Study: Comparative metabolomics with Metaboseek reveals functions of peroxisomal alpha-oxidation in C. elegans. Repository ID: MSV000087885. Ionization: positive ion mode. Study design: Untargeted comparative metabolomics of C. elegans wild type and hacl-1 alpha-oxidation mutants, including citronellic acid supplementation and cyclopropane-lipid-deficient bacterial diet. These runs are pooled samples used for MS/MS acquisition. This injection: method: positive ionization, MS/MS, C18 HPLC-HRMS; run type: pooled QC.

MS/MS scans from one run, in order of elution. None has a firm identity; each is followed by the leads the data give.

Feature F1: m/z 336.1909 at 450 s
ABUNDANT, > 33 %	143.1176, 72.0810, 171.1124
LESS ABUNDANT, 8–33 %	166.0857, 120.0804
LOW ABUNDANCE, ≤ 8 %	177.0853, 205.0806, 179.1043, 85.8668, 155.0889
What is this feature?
[M+H]+ of C17H25N3O4; a weak lead is Ala-Val-Phe, CC(N)C(=O)NC(C(=O)NC(Cc1ccccc1)C(=O)O)C(C)C or something close to it. Likely class: Polypeptides.
Possible structures for C17H25N3O4 [M+H]+ (probability): Ala-Val-Phe, CC(N)C(=O)NC(C(=O)NC(Cc1ccccc1)C(=O)O)C(C)C 0.25; Val-Ala-Phe, CC(NC(=O)C(N)C(C)C)C(=O)NC(Cc1ccccc1)C(=O)O 0.07; not listed 0.68
Fragment ions: 171.1124 = C8H15N2O2+; 166.0857 = C9H12NO2+; 143.1176 = C7H15N2O+; 120.0804 = C8H10N+; 72.0810 = C4H10N+

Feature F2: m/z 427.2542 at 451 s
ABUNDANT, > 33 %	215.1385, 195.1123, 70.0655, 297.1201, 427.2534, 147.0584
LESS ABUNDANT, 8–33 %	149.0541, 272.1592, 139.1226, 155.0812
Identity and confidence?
Tentative composition C20H35N4O6+.
Fragment ions: 427.2534 = C20H35N4O6+ (precursor); 297.1201 = C14H19NO6+•; 272.1592 = C12H22N3O4+; 215.1385 = C10H19N2O3+; 195.1123 = C10H15N2O2+; 155.0812 = C7H11N2O2+; 139.1226 = C8H15N2+; 70.0655 = C4H8N+

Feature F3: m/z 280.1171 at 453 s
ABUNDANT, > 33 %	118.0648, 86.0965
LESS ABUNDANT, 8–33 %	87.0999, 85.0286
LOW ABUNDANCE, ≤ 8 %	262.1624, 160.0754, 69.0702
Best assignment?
Tentative composition C14H18NO5+.
Fragment ions: 160.0754 = C10H10NO+; 118.0648 = C8H8N+; 86.0965 = C5H12N+; 85.0286 = C4H5O2+

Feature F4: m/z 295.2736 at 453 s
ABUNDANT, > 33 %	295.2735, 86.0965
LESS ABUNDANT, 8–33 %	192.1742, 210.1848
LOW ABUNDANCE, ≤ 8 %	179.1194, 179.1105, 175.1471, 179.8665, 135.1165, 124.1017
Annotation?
Low-mass fragments fit 135.1165 C10H15+, 86.0965 C5H12N+. Commonly read as 86.0965 (leucine or isoleucine immonium), though other structures fit. Formula candidates: C18H35N2O+ (39% of fragment height).

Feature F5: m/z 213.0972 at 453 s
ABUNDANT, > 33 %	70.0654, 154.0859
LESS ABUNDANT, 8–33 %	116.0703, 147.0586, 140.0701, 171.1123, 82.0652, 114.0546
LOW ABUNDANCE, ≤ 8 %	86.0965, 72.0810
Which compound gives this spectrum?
Low-mass fragments fit 154.0859 C8H12NO2+, 140.0701 C7H10NO2+, 116.0703 C5H10NO2+, 114.0546 C5H8NO2+, 86.0965 C5H12N+, 82.0652 C5H8N+, 72.0810 C4H10N+, 70.0654 C4H8N+. Commonly read as 70.0654 (proline immonium), though other structures fit. Formula candidates: C8H13N4O3+ (75% of fragment height).

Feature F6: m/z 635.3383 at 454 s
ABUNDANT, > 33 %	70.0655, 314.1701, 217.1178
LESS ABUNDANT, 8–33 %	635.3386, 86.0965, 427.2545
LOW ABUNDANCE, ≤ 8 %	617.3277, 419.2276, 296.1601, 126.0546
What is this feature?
Ion C30H47N6O9+, likely [M+H]+ of C30H46N6O9; structure open.
Possible structures for C30H46N6O9 [M+H]+ (probability): CC(C)CC(NC(=O)C1CCCN1C(=O)C1CCC(=O)N1)C(=O)N1CCCC1C(=O)N1CCCC1C(=O)NC(C(=O)O)C(C)O (in silico) 0.12; not listed 0.88
Fragment ions: 635.3386 = C30H47N6O9+ (precursor); 617.3277 = C30H45N6O8+; 427.2545 = C20H35N4O6+; 314.1701 = C14H24N3O5+; 296.1601 = C14H22N3O4+; 217.1178 = C9H17N2O4+; 126.0546 = C6H8NO2+; 86.0965 = C5H12N+; 70.0655 = C4H8N+

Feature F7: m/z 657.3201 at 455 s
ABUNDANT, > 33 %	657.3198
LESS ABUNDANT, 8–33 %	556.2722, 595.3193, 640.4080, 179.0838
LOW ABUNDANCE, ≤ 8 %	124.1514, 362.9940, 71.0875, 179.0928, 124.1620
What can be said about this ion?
Tentative composition C30H46N6NaO9+. Another ion of the same compound would help confirm this.

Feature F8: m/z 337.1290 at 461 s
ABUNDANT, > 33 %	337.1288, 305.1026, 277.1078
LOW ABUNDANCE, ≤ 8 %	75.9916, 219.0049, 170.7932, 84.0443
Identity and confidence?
Ion C18H17N4O3+, likely [M+H]+ of C18H16N4O3; structure open.
Fragment ions: 337.1288 = C18H17N4O3+ (precursor); 305.1026 = C17H13N4O2+; 277.1078 = C16H13N4O+

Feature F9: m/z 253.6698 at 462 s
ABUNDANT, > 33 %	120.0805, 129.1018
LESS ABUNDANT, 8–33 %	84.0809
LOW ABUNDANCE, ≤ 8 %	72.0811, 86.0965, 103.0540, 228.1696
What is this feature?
Unknown.

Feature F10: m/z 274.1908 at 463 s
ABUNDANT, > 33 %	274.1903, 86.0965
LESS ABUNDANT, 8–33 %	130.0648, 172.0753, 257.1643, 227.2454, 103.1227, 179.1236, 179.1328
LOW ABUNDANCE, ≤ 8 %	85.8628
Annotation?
Losses from the precursor: NH3 to 257.1643. Formula candidates: C16H24N3O+ (48% of fragment height). Top candidate: [M+H]+ of C16H23N3O. Assuming C16H24N3O+: fragment formulas: 257.1643 C16H21N2O+, 172.0753 C11H10NO+, 130.0648 C9H8N+, 103.1227 C5H15N2+, 86.0965 C5H12N+.

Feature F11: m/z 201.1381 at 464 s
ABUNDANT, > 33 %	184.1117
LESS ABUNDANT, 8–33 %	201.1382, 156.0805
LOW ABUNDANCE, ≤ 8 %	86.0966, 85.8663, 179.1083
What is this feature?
Ion C13H17N2+, likely [M+H]+ of C13H16N2; structure open. Likely class: Indoles and derivatives.
Possible structures for C13H16N2 [M+H]+ (probability): 3-piperidin-2-yl-1H-indole, c1ccc2c(C3CCCCN3)c[nH]c2c1 0.06; 1-(1H-indol-3-yl)cyclopentan-1-amine, NC1(c2c[nH]c3ccccc23)CCCC1 0.04; not listed 0.90
Fragment ions: 201.1382 = C13H17N2+ (precursor); 184.1117 = C13H14N+; 156.0805 = C11H10N+

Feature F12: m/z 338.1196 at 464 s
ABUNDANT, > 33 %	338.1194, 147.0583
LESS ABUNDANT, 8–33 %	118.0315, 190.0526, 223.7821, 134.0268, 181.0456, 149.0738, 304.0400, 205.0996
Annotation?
Formula candidates: C12H24N3O4S2+ (64% of fragment height).

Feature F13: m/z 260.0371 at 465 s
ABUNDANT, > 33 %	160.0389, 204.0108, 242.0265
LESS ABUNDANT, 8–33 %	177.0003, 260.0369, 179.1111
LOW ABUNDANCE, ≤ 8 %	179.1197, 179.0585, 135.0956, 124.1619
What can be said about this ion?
Ion C13H10NO3S+, likely [M+H]+ of C13H9NO3S; structure open.
Fragment ions: 260.0369 = C13H10NO3S+ (precursor); 242.0265 = C13H8NO2S+; 204.0108 = C10H6NO2S+; 177.0003 = C9H5O2S+; 160.0389 = C9H6NO2+

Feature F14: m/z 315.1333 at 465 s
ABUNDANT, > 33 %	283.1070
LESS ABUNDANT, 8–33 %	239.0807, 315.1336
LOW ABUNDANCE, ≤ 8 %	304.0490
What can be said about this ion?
Ion C17H19N2O4+, likely [M+H]+ of C17H18N2O4; structure open.
Possible structures for C17H18N2O4 [M+H]+ (probability): COC(=O)c1c(C)nc(C)c(C(=O)OC)c1-c1ccc(N)cc1 0.27; COC(=O)c1c(C)nc(C)c(C(=O)OC)c1-c1cccc(N)c1 0.04; not listed 0.69
Fragment ions: 315.1336 = C17H19N2O4+ (precursor); 283.1070 = C16H15N2O3+; 239.0807 = C14H11N2O2+

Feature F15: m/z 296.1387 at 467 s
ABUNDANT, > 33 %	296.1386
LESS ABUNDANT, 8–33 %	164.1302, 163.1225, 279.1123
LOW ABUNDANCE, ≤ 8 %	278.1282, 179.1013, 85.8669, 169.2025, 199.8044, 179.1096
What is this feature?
The ion is C17H18N3O2+.

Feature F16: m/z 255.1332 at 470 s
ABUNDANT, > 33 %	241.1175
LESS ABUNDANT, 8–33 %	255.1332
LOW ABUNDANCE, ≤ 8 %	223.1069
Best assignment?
Ion C12H19N2O4+, likely [M+H]+ of C12H18N2O4; structure open.
Possible structures for C12H18N2O4 [M+H]+ (probability): 3-hexyl-5-methoxycarbonylimidazole-4-carboxylic acid, CCCCCCn1cnc(C(=O)OC)c1C(=O)O 0.14; not listed 0.86
Fragment ions: 255.1332 = C12H19N2O4+ (precursor); 241.1175 = C11H17N2O4+

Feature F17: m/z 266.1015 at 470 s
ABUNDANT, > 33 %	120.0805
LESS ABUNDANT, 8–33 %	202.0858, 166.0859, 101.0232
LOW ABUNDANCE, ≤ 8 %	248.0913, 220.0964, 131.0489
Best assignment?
Likely N-succinyl-phenylalanine, O=C(O)CCC(=O)NC(Cc1ccccc1)C(=O)O (C13H15NO5, [M+H]+). Likely class: Carboxylic acids and derivatives.
Possible structures for C13H15NO5 [M+H]+ (probability): N-succinyl-phenylalanine, O=C(O)CCC(=O)NC(Cc1ccccc1)C(=O)O 0.74; not listed 0.26
Fragment ions: 248.0913 = C13H14NO4+; 220.0964 = C12H14NO3+; 202.0858 = C12H12NO2+; 166.0859 = C9H12NO2+; 131.0489 = C9H7O+; 120.0805 = C8H10N+ phenylalanine immonium; 101.0232 = C4H5O3+

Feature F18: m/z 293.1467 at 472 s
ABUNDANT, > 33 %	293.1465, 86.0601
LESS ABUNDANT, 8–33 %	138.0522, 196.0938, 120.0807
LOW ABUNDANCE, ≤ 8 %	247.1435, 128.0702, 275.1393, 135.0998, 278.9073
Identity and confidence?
Low-mass fragments fit 128.0702 C6H10NO2+, 120.0807 C8H10N+, 86.0601 C4H8NO+. Commonly read as 120.0807 (phenylalanine immonium), though other structures fit. Formula candidates: C13H22N2NaO4+ (60% of fragment height).

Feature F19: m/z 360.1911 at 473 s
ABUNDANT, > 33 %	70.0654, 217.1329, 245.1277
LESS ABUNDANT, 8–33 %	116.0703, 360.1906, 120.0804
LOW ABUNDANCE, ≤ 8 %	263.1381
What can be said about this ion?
Likely Pro-Phe-Pro, O=C(NC(Cc1ccccc1)C(=O)N1CCCC1C(=O)O)C1CCCN1 or a close isomer (C19H25N3O4, [M+H]+). Likely class: Polypeptides.
Possible structures for C19H25N3O4 [M+H]+ (probability): Pro-Phe-Pro, O=C(NC(Cc1ccccc1)C(=O)N1CCCC1C(=O)O)C1CCCN1 0.75; Phe-Pro-Pro, NC(Cc1ccccc1)C(=O)N1CCCC1C(=O)N1CCCC1C(=O)O 0.05; not listed 0.20
Fragment ions: 360.1906 = C19H26N3O4+ (precursor); 263.1381 = C14H19N2O3+; 245.1277 = C14H17N2O2+; 217.1329 = C13H17N2O+; 120.0804 = C8H10N+; 116.0703 = C5H10NO2+; 70.0654 = C4H8N+

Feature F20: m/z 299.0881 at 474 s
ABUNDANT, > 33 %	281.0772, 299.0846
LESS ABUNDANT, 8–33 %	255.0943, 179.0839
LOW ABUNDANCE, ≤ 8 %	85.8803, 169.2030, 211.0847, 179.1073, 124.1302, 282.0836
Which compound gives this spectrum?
Losses from the precursor: H2O to 281.0772.

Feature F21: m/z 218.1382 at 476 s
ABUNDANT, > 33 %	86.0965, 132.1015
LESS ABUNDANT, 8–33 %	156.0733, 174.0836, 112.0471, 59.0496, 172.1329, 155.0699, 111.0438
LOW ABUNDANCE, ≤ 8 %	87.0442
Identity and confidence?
Tentative composition C10H20NO4+. The call may need more than this one scan.
Fragment ions: 172.1329 = C9H18NO2+; 155.0699 = C8H11O3+; 132.1015 = C6H14NO2+; 111.0438 = C6H7O2+; 87.0442 = C4H7O2+; 86.0965 = C5H12N+; 59.0496 = C3H7O+

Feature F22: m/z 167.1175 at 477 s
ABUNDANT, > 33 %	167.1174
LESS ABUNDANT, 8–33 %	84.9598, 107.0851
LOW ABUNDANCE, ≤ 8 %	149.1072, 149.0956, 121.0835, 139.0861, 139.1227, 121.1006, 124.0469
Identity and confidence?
Ion C9H15N2O+, likely [M+H]+ of C9H14N2O; structure open.

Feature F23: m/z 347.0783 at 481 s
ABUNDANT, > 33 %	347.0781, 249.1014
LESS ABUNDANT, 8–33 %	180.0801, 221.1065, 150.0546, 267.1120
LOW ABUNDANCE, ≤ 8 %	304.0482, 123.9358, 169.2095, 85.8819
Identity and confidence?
Losses from the precursor: HPO3 to 267.1120, H3PO4 to 249.1014. Formula candidates: C17H16ClN2O4+ (60% of fragment height).

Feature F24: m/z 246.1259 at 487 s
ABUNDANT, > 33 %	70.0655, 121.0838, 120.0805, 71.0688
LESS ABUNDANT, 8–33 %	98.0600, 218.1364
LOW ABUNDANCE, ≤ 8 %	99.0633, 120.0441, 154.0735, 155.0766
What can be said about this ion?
Low-mass fragments fit 120.0805 C8H10N+, 98.0600 C5H8NO+, 70.0655 C4H8N+. Commonly read as 120.0805 (phenylalanine immonium), 70.0655 (proline immonium), though other structures fit.

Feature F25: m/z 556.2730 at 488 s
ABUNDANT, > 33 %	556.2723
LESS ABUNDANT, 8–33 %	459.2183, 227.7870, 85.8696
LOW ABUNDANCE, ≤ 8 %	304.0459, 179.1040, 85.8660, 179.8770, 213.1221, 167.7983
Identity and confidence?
The ion is C26H39N5NaO7+. Another ion of the same compound would help confirm this.

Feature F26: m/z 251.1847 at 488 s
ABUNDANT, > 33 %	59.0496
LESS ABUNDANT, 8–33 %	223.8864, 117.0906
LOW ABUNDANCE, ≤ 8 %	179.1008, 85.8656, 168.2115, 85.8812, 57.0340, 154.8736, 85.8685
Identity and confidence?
Tentative composition C12H27O5+. The call may need more than this one scan.
Possible structures for C12H26O5 [M+H]+ (probability): Tetrapropylene glycol, CC(O)COC(C)COC(C)COC(C)CO 0.21; not listed 0.79
Fragment ions: 117.0906 = C6H13O2+; 59.0496 = C3H7O+

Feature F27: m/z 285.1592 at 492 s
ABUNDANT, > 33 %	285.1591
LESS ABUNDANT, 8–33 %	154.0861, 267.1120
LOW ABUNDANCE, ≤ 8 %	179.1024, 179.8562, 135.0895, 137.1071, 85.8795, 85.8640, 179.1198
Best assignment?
Ion C17H21N2O2+, likely [M+H]+ of C17H20N2O2; structure open.

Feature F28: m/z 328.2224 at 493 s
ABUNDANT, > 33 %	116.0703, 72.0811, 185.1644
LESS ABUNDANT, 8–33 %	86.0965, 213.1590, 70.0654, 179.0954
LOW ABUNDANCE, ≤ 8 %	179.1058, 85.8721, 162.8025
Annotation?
[M+H]+ of C16H29N3O4; a weak lead is Leu-Val-Pro, CC(C)CC(N)C(=O)NC(C(=O)N1CCCC1C(=O)O)C(C)C or something close to it. Likely class: Carboxylic acids and derivatives.
Possible structures for C16H29N3O4 [M+H]+ (probability): Ile-Val-Pro, CCC(C)C(N)C(=O)NC(C(=O)N1CCCC1C(=O)O)C(C)C 0.10; Val-Ile-Pro, CCC(C)C(NC(=O)C(N)C(C)C)C(=O)N1CCCC1C(=O)O 0.08; Leu-Val-Pro, CC(C)CC(N)C(=O)NC(C(=O)N1CCCC1C(=O)O)C(C)C 0.06; Val-Leu-Pro, CC(C)CC(NC(=O)C(N)C(C)C)C(=O)N1CCCC1C(=O)O 0.04; not listed 0.72
Fragment ions: 213.1590 = C11H21N2O2+; 185.1644 = C10H21N2O+; 179.1058 = C11H15O2+; 116.0703 = C5H10NO2+; 86.0965 = C5H12N+; 72.0811 = C4H10N+; 70.0654 = C4H8N+

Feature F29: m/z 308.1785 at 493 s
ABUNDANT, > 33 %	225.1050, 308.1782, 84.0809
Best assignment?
Low-mass fragments fit 84.0809 C5H10N+. Commonly read as 84.0809 (lysine or pipecolate immonium), though other structures fit. Formula candidates: C16H26N3OS+ (50% of fragment height).

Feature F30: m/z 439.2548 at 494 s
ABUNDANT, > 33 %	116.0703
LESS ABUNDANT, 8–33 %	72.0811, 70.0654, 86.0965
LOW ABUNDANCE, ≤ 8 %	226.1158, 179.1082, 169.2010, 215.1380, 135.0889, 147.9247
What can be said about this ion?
Ion C21H35N4O6+, likely [M+H]+ of C21H34N4O6; structure open.
Fragment ions: 215.1380 = C10H19N2O3+; 116.0703 = C5H10NO2+; 86.0965 = C5H12N+; 72.0811 = C4H10N+; 70.0654 = C4H8N+
